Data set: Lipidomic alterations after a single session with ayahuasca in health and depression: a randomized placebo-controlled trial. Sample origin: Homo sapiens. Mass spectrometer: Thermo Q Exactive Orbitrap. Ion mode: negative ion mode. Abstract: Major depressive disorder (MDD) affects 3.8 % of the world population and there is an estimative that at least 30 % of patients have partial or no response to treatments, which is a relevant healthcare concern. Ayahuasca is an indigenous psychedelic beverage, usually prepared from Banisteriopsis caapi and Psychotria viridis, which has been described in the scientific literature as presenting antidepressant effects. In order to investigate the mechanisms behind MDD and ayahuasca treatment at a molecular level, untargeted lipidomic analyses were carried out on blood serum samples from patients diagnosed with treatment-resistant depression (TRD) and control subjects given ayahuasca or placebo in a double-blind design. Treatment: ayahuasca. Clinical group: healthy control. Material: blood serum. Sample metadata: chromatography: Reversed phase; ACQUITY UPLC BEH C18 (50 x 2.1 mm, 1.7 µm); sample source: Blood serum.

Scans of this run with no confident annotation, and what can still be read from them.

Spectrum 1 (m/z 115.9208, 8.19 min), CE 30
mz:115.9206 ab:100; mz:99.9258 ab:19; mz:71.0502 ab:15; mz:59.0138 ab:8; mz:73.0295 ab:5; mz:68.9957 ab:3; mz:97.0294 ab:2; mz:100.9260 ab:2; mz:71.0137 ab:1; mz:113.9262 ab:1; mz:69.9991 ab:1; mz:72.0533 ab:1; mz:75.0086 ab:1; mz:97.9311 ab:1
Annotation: No confident formula. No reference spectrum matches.

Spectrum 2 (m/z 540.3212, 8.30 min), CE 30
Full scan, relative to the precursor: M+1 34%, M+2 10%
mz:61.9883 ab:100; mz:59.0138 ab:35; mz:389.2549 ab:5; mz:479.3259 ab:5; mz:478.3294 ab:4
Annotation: Low-mass fragments fit 59.0138 C2H3O2-. Formula candidates: C25H52NO7P2- (83% of fragment height). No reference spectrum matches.

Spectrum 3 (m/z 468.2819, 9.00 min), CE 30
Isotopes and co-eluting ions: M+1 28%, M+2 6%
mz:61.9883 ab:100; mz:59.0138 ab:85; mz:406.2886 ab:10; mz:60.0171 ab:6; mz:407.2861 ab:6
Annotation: Low-mass fragments fit 59.0138 C2H3O2-. Formula candidates: C21H42NO10- (59% of fragment height). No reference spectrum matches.

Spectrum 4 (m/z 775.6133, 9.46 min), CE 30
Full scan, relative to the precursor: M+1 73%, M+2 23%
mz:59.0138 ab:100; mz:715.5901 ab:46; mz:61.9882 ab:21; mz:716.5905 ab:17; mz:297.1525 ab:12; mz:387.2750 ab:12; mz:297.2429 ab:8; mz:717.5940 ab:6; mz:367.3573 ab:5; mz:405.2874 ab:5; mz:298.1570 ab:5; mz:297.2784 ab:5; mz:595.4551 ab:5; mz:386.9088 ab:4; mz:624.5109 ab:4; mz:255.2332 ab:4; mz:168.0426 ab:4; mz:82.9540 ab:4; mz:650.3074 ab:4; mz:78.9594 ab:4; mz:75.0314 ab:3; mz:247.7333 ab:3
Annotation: Losses from the precursor: C2H4O2 to 715.5901. Low-mass fragments fit 59.0138 C2H3O2-. No confident formula. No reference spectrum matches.

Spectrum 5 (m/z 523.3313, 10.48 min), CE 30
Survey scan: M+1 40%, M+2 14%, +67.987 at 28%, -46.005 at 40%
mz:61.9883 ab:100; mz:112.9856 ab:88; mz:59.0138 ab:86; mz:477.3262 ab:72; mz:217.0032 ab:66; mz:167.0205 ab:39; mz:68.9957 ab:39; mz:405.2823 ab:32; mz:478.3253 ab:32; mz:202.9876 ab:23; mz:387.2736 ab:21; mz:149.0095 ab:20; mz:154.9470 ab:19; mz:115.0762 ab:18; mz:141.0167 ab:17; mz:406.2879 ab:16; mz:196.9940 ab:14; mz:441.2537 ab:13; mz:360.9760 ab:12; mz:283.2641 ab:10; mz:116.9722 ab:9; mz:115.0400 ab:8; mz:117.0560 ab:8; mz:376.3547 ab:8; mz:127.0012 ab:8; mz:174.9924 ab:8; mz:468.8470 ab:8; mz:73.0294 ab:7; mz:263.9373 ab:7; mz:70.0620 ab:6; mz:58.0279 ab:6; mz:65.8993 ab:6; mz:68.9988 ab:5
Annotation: Losses from the precursor: CH2O2 to 477.3262. Low-mass fragments fit 117.0560 C5H9O3-, 115.0762 C6H11O2-, 115.0400 C5H7O3-, 73.0294 C3H5O2-, 59.0138 C2H3O2-. No confident formula. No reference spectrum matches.

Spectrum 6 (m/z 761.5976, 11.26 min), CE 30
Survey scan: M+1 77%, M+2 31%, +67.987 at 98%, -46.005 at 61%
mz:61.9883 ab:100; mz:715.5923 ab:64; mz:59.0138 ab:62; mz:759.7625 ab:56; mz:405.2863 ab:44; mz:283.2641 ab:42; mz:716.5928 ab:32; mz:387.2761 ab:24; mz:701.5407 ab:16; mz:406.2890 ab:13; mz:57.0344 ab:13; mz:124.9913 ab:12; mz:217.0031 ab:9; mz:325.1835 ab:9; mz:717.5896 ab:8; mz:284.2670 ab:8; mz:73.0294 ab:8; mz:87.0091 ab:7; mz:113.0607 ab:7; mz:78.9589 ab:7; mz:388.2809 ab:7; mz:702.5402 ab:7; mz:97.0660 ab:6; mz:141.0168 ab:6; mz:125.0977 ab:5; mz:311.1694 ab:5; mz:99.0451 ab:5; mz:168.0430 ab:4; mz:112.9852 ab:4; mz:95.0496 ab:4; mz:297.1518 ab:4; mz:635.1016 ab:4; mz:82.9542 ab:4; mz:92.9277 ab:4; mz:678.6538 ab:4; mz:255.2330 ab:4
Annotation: Losses from the precursor: CH2O2 to 715.5923. Low-mass fragments fit 113.0607 C6H9O2-, 97.0660 C6H9O-, 87.0091 C3H3O3-, 73.0294 C3H5O2-, 59.0138 C2H3O2-, 57.0344 C3H5O-. No confident formula. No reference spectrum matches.

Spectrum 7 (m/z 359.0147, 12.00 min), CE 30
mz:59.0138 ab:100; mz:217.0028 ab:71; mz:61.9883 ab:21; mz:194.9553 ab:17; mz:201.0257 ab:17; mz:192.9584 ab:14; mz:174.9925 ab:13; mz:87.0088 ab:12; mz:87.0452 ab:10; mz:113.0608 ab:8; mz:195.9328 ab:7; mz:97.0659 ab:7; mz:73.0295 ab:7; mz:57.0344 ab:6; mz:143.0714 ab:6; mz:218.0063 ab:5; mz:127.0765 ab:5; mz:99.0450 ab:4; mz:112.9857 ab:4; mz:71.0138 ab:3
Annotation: Low-mass fragments fit 143.0714 C7H11O3-, 113.0608 C6H9O2-, 97.0659 C6H9O-, 87.0452 C4H7O2-, 87.0088 C3H3O3-, 73.0295 C3H5O2-, 59.0138 C2H3O2-, 57.0344 C3H5O-. No confident formula. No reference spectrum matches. The spectrum may be mixed.

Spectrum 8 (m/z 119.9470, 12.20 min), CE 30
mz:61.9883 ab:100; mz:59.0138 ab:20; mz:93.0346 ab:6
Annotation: No confident formula. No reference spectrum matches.

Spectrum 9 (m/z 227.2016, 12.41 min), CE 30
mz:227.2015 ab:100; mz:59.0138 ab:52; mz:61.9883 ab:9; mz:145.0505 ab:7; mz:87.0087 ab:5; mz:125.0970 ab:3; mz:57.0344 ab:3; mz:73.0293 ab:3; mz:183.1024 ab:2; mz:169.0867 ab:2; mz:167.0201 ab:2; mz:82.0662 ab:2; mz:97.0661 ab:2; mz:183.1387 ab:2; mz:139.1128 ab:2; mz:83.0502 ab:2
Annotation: The ion is C14H27O2-. This scan alone may not settle the call. Estimated probability 0.97. The spectrum may be mixed.
Fragment ions: 57.0344: C3H5O-; 59.0138: C2H3O2-; 73.0293: C3H5O2-; 125.0970: C8H13O-; 227.2015: precursor

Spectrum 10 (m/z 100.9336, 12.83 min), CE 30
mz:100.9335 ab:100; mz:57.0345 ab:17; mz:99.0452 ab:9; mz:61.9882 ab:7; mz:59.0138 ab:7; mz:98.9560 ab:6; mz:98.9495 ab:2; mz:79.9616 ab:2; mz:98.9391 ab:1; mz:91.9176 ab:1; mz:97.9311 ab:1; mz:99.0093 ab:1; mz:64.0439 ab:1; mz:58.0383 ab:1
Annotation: No confident formula. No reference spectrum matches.

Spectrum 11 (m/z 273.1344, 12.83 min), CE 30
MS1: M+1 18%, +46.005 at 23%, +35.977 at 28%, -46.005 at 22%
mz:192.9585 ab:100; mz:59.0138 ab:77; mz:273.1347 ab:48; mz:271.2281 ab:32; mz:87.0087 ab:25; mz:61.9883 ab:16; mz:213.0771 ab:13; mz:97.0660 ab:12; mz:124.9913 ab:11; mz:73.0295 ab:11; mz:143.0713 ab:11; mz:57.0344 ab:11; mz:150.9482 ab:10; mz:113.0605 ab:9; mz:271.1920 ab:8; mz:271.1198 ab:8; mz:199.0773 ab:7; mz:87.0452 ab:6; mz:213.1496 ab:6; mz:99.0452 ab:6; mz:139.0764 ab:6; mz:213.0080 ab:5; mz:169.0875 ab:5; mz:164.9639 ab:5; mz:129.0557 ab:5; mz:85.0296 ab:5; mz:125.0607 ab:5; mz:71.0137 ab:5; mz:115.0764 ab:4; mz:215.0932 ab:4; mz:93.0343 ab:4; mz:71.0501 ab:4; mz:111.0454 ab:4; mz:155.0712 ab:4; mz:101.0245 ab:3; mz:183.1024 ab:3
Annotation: Best ion formula, uncertain: C13H21O6-. The call may need more than this one scan. Estimated probability 0.82.
Fragment ions: 57.0344: C3H5O-; 59.0138: C2H3O2-; 71.0137: C3H3O2-; 73.0295: C3H5O2-; 85.0296: C4H5O2-; 87.0087: C3H3O3-; 87.0452: C4H7O2-; 93.0343: C6H5O-; 97.0660: C6H9O-; 99.0452: C5H7O2-; 113.0605: C6H9O2-; 115.0764: C6H11O2-; 125.0607: C7H9O2-; 129.0557: C6H9O3-; 139.0764: C8H11O2-; 143.0713: C7H11O3-; 169.0875: C9H13O3-; 213.0771: C10H13O5- loss of C3H8O; 215.0932: C10H15O5- loss of C3H6O; 273.1347: precursor

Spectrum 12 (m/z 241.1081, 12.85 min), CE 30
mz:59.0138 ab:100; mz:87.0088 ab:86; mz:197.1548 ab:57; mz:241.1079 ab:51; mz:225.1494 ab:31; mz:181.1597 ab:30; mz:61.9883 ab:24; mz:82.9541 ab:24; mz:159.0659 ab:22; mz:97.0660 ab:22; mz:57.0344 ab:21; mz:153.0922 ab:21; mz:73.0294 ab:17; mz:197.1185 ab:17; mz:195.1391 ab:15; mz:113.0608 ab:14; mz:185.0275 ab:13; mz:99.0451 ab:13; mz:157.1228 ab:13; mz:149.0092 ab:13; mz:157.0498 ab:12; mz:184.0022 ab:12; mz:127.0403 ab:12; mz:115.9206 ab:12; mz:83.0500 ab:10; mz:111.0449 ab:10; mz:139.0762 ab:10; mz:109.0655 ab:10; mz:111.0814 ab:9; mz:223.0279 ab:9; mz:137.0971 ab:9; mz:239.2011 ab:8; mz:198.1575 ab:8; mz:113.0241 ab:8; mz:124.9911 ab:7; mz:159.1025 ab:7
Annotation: Best ion formula, uncertain: C12H17O5-. Estimated probability 0.81. The spectrum may be mixed.
Fragment ions: 57.0344: C3H5O-; 59.0138: C2H3O2-; 73.0294: C3H5O2-; 83.0500: C5H7O-; 87.0088: C3H3O3-; 97.0660: C6H9O-; 99.0451: C5H7O2-; 109.0655: C7H9O-; 111.0449: C6H7O2-; 111.0814: C7H11O-; 113.0241: C5H5O3-; 113.0608: C6H9O2-; 127.0403: C6H7O3-; 137.0971: C9H13O-; 139.0762: C8H11O2-; 153.0922: C9H13O2- loss of C3H4O3; 157.0498: C7H9O4- loss of C5H8O; 157.1228: C9H17O2- loss of C3O3; 159.0659: C7H11O4- loss of C5H6O; 159.1025: C8H15O3- loss of C4H2O2; 197.1185: C11H17O3- loss of CO2; 241.1079: precursor

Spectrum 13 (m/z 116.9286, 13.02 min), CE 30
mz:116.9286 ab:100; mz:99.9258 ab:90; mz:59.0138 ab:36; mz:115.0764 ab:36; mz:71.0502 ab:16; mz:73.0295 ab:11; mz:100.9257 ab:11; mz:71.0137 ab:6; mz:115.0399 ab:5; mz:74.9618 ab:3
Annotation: No confident formula. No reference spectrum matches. The spectrum may be mixed.

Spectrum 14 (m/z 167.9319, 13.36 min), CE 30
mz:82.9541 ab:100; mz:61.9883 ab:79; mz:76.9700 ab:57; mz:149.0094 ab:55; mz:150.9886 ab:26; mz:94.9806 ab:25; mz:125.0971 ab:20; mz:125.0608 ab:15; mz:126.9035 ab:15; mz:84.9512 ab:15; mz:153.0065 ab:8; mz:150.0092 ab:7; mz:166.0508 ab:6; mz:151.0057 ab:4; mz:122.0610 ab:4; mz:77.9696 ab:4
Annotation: No confident formula. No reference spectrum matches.

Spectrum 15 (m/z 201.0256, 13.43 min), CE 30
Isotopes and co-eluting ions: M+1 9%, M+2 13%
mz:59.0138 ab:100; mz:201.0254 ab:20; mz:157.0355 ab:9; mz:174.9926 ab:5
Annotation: Formula candidates: C5H13O4S2- (49% of fragment height). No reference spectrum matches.

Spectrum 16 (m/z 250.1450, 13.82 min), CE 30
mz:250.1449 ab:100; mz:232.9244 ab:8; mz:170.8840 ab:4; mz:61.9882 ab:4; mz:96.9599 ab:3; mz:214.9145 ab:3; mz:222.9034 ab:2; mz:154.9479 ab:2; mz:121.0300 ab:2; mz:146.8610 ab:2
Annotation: Best ion formula, uncertain: C14H20NO3-.

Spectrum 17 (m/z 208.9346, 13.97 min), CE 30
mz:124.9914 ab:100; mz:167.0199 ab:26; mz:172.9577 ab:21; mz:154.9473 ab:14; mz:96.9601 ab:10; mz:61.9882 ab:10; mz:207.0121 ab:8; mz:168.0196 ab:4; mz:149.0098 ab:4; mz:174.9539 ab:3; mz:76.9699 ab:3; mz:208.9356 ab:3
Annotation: Losses from the precursor: HCl to 172.9577. Formula candidates: C5H3Cl2N2OS- (41% of fragment height). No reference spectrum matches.
